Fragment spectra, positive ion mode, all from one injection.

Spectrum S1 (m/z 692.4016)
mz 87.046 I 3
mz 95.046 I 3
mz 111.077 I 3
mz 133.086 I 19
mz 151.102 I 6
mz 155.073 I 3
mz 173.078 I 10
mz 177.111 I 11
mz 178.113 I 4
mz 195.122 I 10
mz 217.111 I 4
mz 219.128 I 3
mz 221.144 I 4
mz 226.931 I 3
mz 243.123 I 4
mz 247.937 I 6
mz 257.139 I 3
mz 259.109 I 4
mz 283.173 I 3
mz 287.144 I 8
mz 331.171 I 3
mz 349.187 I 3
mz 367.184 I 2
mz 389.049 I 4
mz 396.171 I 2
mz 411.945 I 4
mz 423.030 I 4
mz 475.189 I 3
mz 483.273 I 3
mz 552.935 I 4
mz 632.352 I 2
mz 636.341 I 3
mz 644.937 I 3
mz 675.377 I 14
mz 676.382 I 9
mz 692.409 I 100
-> Losses from the precursor: NH3 to 675.377, C4H8 to 636.341. Formula: undetermined. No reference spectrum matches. Observed at 3.1 min.

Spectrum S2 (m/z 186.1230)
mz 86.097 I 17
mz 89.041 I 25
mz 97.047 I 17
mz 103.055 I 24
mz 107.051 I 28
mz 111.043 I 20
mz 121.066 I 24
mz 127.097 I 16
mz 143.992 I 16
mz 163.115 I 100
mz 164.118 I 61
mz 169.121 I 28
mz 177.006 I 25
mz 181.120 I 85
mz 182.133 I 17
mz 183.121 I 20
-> Fragments with one fitting formula: 86.097 C5H12N+. Often a marker: 86.097 (leucine or isoleucine immonium); isomers are possible. Formula: undetermined. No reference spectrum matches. Observed at 3.9 min.

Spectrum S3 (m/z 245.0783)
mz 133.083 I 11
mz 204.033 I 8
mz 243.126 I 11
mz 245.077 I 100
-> Ion formula C12H14NaO4+; adduct and structure open. Another ion of the same compound would help confirm this. Observed at 4.7 min.

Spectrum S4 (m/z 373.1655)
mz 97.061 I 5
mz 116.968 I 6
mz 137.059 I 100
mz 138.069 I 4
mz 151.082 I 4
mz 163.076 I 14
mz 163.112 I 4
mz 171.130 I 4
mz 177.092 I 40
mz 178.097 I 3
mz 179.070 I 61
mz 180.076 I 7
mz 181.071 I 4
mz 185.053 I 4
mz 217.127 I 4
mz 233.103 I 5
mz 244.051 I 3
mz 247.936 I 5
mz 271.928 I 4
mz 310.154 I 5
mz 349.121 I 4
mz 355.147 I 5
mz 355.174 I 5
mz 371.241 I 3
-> Ion formula probably C21H25O6+. Another ion of the same compound would help confirm this. Estimated probability 0.78. Observed at 4.9 min.
Peak assignments: 233.103: C10H17O6+ | 179.070: C10H11O3+ | 163.112: C11H15O+ | 163.076: C10H11O2+ | 137.059: C8H9O2+

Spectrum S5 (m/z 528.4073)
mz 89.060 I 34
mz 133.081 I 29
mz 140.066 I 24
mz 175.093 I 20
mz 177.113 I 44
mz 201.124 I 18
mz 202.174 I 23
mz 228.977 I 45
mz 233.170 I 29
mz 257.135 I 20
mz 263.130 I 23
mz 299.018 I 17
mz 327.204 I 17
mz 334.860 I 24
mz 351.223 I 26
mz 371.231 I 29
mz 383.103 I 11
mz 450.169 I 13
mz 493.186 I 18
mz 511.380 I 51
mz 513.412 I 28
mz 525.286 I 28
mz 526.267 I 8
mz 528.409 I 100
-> Ion formula probably C26H58NO9+. Some main peaks are unassigned, so the spectrum may be mixed. Observed at 5.9 min.

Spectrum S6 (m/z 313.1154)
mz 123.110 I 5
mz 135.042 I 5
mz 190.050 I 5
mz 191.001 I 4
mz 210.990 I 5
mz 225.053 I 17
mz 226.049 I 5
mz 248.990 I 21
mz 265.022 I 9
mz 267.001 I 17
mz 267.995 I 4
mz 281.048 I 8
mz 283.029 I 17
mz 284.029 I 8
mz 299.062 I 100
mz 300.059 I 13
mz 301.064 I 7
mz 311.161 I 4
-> Reads as siloxane background ion. Estimated probability 0.95. Observed at 7.1 min.

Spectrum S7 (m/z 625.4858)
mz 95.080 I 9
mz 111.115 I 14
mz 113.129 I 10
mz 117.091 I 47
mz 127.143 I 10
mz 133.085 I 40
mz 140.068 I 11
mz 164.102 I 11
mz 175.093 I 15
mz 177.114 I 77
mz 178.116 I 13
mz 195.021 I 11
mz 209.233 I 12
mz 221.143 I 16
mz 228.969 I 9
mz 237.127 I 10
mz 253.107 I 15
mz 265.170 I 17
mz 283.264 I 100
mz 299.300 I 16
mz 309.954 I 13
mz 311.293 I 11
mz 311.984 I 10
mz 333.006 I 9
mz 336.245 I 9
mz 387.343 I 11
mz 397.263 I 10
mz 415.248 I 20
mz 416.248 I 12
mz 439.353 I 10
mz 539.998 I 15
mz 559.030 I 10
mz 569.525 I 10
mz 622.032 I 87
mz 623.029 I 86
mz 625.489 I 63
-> Ion formula probably C33H69O10+. Another ion of the same compound would help confirm this. Some main peaks are unassigned, so the spectrum may be mixed. Observed at 7.5 min.

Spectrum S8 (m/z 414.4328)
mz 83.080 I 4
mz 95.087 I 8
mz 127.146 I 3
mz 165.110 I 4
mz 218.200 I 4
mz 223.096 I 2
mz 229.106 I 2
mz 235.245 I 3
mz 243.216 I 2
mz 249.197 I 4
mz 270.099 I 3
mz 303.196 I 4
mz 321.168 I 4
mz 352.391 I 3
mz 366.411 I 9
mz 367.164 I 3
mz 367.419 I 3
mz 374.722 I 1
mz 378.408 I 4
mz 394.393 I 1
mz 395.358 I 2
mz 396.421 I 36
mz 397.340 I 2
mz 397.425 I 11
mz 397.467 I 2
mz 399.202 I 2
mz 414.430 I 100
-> Ion formula probably C26H56NO2+. This scan alone may not settle the call. Estimated probability 0.80. Observed at 7.5 min.
Peak assignments: 414.430: precursor | 396.421: C26H54NO+ (H2O lost) | 378.408: C26H52N+ (2 H2O lost) | 366.411: C25H52N+ (CH4O2 lost) | 352.391: C24H50N+ (C2H6O2 lost) | 95.087: C7H11+

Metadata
Organism: Homo sapiens
Acquired on: maXis
Preparation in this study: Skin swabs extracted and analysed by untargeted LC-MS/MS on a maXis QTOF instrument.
Sample metadata: material: skin swab; clinical group: psoriasis
Data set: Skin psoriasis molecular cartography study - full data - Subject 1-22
Tags: Skin, Psoriasis
